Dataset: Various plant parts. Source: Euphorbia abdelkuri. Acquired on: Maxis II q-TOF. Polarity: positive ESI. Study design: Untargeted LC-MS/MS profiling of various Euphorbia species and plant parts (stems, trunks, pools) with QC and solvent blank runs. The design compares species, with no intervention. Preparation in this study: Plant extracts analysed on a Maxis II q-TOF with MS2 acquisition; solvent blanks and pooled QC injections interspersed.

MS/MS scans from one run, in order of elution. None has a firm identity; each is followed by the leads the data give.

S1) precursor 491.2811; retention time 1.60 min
# very strong (over 50%)
295.169 / 313.176
# strong (20 to 50%)
267.177 / 277.156 [C15H21N2O3+] / 296.176 / 235.147 [C18H19+] / 249.161
# medium (5 to 20%)
311.168 / 265.161 [C19H21O+] / 297.182
ID: Ion formula probably C26H39N2O7+. This ion alone may not settle the call. Estimated probability 0.71.

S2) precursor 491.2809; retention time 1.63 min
# very strong (over 50%)
295.169 / 313.178 / 277.160 [C17H22FO2+]
# strong (20 to 50%)
249.164 / 293.153 [C17H22FO3+] / 395.229 / 267.178 / 311.165 / 191.104 / 265.155 [C19H21O+]
ID: Ion formula probably C28H40FO6+. Estimated probability 0.58.
Structure candidates for C28H39FO6 [M+H]+, most likely first: Dexamethasone Tebutate, CC1CC2C3CCC4=CC(=O)C=CC4(C)C3(F)C(O)CC2(C)C1(O)C(=O)COC(=O)CC(C)(C)C 0.38 | other 0.62

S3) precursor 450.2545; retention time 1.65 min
# very strong (over 50%)
313.179
# strong (20 to 50%)
295.169 / 314.182
# medium (5 to 20%)
267.175 [C19H23O+] / 296.171 / 277.158 / 225.127 [C16H17O+]
# weak (up to 5%)
253.121 / 285.183 / 211.112
ID: Ion C24H36NO7+, likely [M+NH4]+ of C24H32O7; structure open. Estimated probability 0.89.
